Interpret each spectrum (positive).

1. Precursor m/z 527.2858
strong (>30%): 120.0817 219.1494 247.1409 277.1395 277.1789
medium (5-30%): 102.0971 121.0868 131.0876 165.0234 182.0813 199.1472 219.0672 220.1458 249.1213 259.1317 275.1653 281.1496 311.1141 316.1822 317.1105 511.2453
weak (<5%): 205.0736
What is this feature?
C28H39N4O6+; most likely C28H38N4O6 as [M+H]+. No structure assigned. Retention 232 s.
Peaks: 120.0817 C8H10N+ | 182.0813 C9H12NO3+ | 219.0672 C13H7N4+ | 219.1494 C13H19N2O+ | 220.1458 C12H18N3O+ | 247.1409 C9H19N4O4+ | 275.1653 C17H23O3+ | 277.1395 C11H21N2O6+ | 281.1496 C14H21N2O4+ | 311.1141 C16H15N4O3+ | 316.1822 C21H22N3+
Chance of each structure for C28H38N4O6 [M+H]+: Bilaid B, CC(C)C(NC(=O)C(N)Cc1ccccc1)C(=O)NC(C(=O)NC(Cc1ccc(O)cc1)C(=O)O)C(C)C 0.32 | Val-Phe-Val-Tyr, CC(C)C(N)C(=O)NC(Cc1ccccc1)C(=O)NC(C(=O)NC(Cc1ccc(O)cc1)C(=O)O)C(C)C 0.10 | none of these 0.58

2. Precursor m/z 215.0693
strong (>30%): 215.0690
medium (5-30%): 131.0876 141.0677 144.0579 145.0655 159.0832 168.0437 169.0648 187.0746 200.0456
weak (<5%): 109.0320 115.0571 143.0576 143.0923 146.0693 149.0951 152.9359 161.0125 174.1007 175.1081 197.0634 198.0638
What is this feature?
Neutral losses: CO to 187.0746, CH2O2 to 169.0648. Retention 243 s.

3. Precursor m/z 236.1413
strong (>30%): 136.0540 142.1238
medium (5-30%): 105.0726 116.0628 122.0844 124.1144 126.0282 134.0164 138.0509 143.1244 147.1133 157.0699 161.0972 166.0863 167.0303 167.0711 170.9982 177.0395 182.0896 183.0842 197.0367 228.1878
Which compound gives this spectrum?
Low-mass fragments fit 147.1133 C6H15N2O2+, 142.1238 C8H16NO+. Retention 245 s.

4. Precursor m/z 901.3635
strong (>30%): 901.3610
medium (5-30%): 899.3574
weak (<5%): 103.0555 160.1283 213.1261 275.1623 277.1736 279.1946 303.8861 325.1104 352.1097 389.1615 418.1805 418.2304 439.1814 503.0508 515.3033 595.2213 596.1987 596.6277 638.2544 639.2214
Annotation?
Ion formula probably C48H54N4NaO12+. This ion alone may not settle the call. Retention 246 s.
Peaks: 213.1261 C13H18NaO+ | 275.1623 C15H24NaO3+ | 901.3610 C48H54N4NaO12+ (precursor)

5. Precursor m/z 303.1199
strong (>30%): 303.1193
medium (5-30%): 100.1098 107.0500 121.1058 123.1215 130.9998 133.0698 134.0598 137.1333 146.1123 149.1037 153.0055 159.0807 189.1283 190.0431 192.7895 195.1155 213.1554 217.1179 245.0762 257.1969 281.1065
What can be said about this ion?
Ion formula probably C15H20NaO5+. Retention 251 s.

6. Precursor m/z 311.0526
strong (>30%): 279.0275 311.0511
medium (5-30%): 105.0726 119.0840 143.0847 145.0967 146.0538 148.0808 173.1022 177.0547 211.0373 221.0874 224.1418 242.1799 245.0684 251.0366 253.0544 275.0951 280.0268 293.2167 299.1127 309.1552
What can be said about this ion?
Ion formula probably C15H12NaO6+. Retention 251 s.
Peaks: 177.0547 C10H9O3+ | 211.0373 C11H8NaO3+ | 279.0275 C14H8NaO5+ | 311.0511 C15H12NaO6+ (precursor)

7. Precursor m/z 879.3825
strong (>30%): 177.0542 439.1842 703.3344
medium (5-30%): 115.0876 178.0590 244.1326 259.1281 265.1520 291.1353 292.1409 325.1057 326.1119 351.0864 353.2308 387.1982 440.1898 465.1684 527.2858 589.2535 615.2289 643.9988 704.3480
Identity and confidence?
Ion formula probably C48H55N4O12+. Retention 264 s.
Peaks: 115.0876 C5H11N2O+ | 177.0542 C10H9O3+ | 259.1281 C11H19N2O5+ | 265.1520 C9H21N4O5+ | 291.1353 C15H19N2O4+ | 292.1409 C12H22NO7+ | 325.1057 C17H15N3O4+• | 615.2289 C29H35N4O11+ | 703.3344 C38H47N4O9+

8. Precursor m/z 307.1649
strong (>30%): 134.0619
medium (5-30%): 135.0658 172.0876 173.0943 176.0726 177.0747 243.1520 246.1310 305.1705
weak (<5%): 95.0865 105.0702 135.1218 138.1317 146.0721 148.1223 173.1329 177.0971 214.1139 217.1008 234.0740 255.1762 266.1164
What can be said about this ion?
Ion formula probably C16H23N2O4+. Some main peaks are unassigned, so the spectrum may be mixed. Retention 266 s.

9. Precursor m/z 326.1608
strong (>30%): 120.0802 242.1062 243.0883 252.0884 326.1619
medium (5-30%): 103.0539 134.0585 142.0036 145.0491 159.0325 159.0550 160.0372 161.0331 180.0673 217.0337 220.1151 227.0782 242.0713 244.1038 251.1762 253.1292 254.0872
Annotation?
Ion formula probably C17H20N5O2+. Retention 281 s.
Peaks: 103.0539 C8H7+ | 120.0802 C8H10N+ | 134.0585 C6H6N4+• | 159.0325 C9H5NO2+• | 159.0550 C9H7N2O+ | 242.1062 C14H14N2O2+• | 243.0883 C12H11N4O2+ | 252.0884 C13H10N5O+ | 326.1619 C17H20N5O2+ (precursor)

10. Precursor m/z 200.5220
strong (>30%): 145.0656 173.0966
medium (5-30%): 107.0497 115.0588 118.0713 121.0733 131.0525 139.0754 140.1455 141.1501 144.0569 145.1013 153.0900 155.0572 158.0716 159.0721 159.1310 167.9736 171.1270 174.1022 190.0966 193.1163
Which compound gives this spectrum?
Unknown. Retention 301 s.

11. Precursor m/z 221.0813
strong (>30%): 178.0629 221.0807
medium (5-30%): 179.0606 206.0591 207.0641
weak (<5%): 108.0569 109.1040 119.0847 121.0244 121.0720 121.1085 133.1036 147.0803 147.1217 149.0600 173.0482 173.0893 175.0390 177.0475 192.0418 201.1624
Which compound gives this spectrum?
C12H13O4+; most likely C12H12O4 as [M+H]+. No structure assigned. This scan alone may not settle the call. Retention 304 s.
Peaks: 175.0390 C10H7O3+ | 178.0629 C10H10O3+• | 221.0807 C12H13O4+ (precursor)

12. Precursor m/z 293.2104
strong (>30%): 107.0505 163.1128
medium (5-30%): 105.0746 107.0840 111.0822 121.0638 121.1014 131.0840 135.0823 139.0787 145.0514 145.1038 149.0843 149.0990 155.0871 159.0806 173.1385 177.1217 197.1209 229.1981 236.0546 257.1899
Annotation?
Ion formula probably C18H29O3+. Retention 308 s.

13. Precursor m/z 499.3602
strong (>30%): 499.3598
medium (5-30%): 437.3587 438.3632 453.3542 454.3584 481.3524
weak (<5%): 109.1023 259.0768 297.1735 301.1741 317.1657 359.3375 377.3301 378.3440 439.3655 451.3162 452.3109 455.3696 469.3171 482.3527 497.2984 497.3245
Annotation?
C26H52NaO7+; most likely C26H52O7 as [M+Na]+. No structure assigned. Retention 315 s.
Peaks: 437.3587 C25H50NaO4+ | 453.3542 C25H50NaO5+ | 481.3524 C26H50NaO6+ | 499.3598 C26H52NaO7+ (precursor)

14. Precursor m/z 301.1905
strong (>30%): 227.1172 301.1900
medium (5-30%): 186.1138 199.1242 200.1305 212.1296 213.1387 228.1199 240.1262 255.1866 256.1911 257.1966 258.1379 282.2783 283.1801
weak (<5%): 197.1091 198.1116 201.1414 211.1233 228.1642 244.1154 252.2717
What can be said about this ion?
C18H25N2O2+; most likely C18H24N2O2 as [M+H]+. No structure assigned. Retention 341 s.
Peaks: 199.1242 C13H15N2+ | 200.1305 C13H16N2+• | 211.1233 C14H15N2+ | 213.1387 C14H17N2+ | 227.1172 C14H15N2O+ | 240.1262 C15H16N2O+• | 255.1866 C17H23N2+ | 258.1379 C15H18N2O2+• | 283.1801 C18H23N2O+ | 301.1900 C18H25N2O2+ (precursor)

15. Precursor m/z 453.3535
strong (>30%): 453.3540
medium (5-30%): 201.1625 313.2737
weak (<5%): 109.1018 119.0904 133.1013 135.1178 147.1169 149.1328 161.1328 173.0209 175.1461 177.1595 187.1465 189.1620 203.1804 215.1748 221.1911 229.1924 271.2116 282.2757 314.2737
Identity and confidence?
Low-mass fragments fit 161.1328 C12H17+, 149.1328 C11H17+, 147.1169 C11H15+, 135.1178 C10H15+, 133.1013 C10H13+, 109.1018 C8H13+. Retention 359 s.

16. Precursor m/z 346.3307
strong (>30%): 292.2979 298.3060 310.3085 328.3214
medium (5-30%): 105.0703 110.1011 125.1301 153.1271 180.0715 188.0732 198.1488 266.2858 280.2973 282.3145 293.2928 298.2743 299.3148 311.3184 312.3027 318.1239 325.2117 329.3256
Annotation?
Neutral losses: H2O to 328.3214. Low-mass fragments fit 105.0703 C8H9+. Retention 362 s.

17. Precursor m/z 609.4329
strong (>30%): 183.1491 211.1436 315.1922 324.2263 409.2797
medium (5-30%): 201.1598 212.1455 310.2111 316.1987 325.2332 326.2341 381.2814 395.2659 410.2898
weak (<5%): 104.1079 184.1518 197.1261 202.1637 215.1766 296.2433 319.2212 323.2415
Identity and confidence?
C31H57N6O6+; most likely C31H56N6O6 as [M+H]+. No structure assigned. Retention 363 s.
Peaks: 183.1491 C10H19N2O+ | 201.1598 C10H21N2O2+ | 211.1436 C11H19N2O2+ | 316.1987 C13H26N5O4+ | 325.2332 C14H33N2O6+ | 381.2814 C15H37N6O5+ | 395.2659 C20H35N4O4+ | 410.2898 C23H40NO5+
Chance of each structure for C31H56N6O6 [M+H]+: CCC(C)C(NC(=O)C1CCCN1)C(=O)NC(CC(C)C)C(=O)NC(C)(C)C(=O)N1CCCC1C(=O)NC(CO)C(C)C 0.12 | none of these 0.88

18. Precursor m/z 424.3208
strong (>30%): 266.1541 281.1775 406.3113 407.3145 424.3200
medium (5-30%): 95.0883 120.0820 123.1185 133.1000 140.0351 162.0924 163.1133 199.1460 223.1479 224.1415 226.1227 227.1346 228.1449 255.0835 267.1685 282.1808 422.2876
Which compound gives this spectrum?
Composition C28H42NO2+; not identified further. Retention 378 s.

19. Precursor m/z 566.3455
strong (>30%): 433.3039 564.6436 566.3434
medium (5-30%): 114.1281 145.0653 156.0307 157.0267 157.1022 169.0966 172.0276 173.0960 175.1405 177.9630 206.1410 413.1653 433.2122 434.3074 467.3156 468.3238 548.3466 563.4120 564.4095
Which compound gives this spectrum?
Low-mass fragments fit 157.1022 C12H13+, 114.1281 C7H16N+. Retention 399 s.

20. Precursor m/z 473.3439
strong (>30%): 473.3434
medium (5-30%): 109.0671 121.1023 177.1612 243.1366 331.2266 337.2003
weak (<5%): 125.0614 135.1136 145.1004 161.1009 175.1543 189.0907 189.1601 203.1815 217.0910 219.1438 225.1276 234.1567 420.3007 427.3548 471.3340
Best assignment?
Low-mass fragments fit 121.1023 C9H13+. Retention 402 s.

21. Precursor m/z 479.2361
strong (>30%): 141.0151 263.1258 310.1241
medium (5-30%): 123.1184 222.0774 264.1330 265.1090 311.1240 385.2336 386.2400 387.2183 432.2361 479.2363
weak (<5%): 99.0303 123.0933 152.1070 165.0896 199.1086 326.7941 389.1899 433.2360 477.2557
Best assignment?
C22H36N2NaO8+; most likely C22H36N2O8 as [M+Na]+. No structure assigned. Retention 404 s.
Peaks: 222.0774 C11H12NO4+ | 263.1258 C13H20NaO4+ | 265.1090 C14H17O5+ | 311.1240 C14H19N2O6+ | 479.2363 C22H36N2NaO8+ (precursor)

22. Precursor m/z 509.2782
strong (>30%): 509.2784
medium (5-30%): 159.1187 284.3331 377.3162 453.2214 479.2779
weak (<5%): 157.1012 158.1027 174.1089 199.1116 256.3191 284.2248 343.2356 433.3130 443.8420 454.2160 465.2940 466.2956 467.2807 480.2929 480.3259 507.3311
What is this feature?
Ion formula probably C29H43NaO4P+. This ion alone may not settle the call. Retention 409 s.

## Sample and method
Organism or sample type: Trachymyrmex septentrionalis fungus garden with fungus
Mass spectrometer: maXis
Study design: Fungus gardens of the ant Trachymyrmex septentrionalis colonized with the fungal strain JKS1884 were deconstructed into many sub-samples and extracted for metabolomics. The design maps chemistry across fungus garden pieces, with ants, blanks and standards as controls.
Sample: method: C18 reverse phase, ESI positive, maXis Q-TOF; strain: JKS1884; extract: dichloromethane-methanol 2:1; material: fungus garden
Data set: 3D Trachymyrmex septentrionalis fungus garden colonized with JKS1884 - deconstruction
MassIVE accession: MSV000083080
